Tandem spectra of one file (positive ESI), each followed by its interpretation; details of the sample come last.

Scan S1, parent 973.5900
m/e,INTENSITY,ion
262.9883,7,
319.0638,14,C16H17O3P2+
375.1177,59,
431.1530,47,C23H29O4P2+
486.5670,8,
487.2657,100,
Annotation?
Ion formula probably C58H87O8P2+. This scan alone may not settle the call. RT = 6.0 min.
Chance of each structure for C29H43O4P [2M+H]+: CC(C)(C)c1cc2c(c(C(C)(C)C)c1)OP(=O)(O)Oc1c(cc(C(C)(C)C)cc1C(C)(C)C)C2: 0.30 | something else: 0.70

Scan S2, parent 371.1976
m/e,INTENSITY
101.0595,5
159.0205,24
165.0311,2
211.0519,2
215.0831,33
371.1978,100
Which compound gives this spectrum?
Reads as metal adduct ion. RT = 6.4 min

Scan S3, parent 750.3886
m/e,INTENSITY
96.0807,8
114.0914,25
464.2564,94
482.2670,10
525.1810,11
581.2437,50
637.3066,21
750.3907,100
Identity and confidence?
Ranked ion formulas (unconfirmed): C48H52N3O5+ (100% of fragment height). Low-mass fragments fit 114.0914 C6H12NO+, 96.0807 C6H10N+. RT = 9.0 min

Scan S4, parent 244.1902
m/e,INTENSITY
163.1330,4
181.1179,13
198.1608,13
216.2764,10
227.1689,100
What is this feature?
Ion formula probably C13H26NO3+. Some main peaks are unassigned, so the spectrum may be mixed. RT = 10.3 min

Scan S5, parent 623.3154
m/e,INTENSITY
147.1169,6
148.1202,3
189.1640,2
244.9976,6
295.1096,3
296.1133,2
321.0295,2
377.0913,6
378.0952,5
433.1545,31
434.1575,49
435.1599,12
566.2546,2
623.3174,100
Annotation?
Ion formula probably C33H51O7P2+. What was isolated is the M+2 isotope of that ion. RT = 12.0 min

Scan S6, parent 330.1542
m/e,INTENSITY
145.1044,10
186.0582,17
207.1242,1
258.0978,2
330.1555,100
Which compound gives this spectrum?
Ranked ion formulas (unconfirmed): C16H28NO2S2+ (92% of fragment height). The first would be C16H27NO2S2 as [M+H]+. Assuming C16H28NO2S2+: fragments: 258.0978 C12H20NOS2+, 207.1242 C10H23S2+, 186.0582 C8H12NO2S+, 145.1044 C8H17S+. RT = 14.8 min

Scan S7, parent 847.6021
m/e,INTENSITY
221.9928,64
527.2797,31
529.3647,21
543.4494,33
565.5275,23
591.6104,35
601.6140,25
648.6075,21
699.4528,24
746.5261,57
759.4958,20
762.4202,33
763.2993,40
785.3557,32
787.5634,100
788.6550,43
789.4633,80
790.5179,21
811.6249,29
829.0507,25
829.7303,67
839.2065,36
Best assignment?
Ion formula probably C48H83N2O10+. This scan alone may not settle the call. RT = 15.7 min

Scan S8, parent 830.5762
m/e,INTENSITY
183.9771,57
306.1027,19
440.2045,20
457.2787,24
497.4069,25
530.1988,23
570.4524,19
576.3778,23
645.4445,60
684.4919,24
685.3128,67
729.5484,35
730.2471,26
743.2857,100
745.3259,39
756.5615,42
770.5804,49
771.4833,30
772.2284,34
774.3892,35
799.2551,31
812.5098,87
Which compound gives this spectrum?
Ion formula probably C48H80NO10+. Another ion of the same compound would help confirm this. Some main peaks are unassigned, so the spectrum may be mixed. RT = 15.7 min

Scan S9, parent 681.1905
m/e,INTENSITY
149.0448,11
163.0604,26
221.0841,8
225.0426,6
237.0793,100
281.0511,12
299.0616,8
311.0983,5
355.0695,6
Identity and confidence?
Ranked ion formulas (unconfirmed): C33H33N2O14+ (92% of fragment height). RT = 18.5 min

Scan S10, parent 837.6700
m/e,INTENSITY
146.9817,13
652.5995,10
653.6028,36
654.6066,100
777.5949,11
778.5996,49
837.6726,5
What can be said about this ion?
Tentatively the lipid SM 42:2;O2 (C47H93N2O6P, [M+Na]+). What was isolated is the M+2 isotope of that ion. RT = 23.2 min

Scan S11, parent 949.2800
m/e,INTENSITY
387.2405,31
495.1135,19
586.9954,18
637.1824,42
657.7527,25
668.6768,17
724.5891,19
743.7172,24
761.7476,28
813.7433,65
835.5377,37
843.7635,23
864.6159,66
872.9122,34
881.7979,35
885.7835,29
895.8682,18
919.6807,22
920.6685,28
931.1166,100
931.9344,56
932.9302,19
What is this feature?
Ion formula probably C40H53O26+. Some main peaks are unassigned, so the spectrum may be mixed. RT = 24.0 min

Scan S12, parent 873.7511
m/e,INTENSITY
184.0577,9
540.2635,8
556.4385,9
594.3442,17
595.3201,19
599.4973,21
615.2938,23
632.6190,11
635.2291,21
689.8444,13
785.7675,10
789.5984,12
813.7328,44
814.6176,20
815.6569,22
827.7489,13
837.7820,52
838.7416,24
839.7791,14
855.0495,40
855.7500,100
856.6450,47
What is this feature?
Precursor loses CH2O2 to 827.7489, C2H4O2 to 813.7328. RT = 24.3 min

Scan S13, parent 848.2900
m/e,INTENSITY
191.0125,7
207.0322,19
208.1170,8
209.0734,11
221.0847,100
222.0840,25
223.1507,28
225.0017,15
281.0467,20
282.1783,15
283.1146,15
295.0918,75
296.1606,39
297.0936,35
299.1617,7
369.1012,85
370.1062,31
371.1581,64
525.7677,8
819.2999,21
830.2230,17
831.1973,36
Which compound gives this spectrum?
Reads as siloxane background ion. This scan alone may not settle the call. RT = 24.5 min

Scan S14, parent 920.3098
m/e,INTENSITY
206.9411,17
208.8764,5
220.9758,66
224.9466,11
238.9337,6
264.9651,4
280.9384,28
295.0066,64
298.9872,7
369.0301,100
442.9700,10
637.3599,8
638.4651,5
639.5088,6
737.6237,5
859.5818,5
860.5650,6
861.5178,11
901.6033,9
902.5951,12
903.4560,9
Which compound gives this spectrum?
Reads as siloxane background ion. This scan alone may not settle the call. RT = 25.0 min

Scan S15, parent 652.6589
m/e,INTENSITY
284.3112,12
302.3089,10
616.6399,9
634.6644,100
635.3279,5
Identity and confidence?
Composition C42H86NO3+; not identified further. This scan alone may not settle the call. Some main peaks are unassigned, so the spectrum may be mixed. RT = 25.7 min

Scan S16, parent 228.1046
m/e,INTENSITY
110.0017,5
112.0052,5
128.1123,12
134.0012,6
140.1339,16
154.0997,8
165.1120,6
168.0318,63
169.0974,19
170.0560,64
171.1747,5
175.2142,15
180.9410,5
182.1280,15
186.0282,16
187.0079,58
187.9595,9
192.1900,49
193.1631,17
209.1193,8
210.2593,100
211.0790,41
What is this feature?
Precursor loses NH3 to 211.0790. RT = 29.7 min

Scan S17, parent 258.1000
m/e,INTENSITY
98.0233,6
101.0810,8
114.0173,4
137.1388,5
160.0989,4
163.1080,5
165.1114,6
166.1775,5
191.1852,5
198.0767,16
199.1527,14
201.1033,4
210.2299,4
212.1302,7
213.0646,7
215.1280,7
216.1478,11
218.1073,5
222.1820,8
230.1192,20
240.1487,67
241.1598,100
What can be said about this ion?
Low-mass fragments fit 98.0233 C4H4NO2+. RT = 33.7 min

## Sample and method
Organism or sample type: Homo sapiens
Mass spectrometer: LTQ Velos ETD
Study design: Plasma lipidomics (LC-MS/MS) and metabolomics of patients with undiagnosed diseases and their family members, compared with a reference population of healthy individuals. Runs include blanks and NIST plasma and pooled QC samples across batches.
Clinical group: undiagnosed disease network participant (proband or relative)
Method: LC-MS/MS lipidomics, positive mode
Material: blood plasma
Title: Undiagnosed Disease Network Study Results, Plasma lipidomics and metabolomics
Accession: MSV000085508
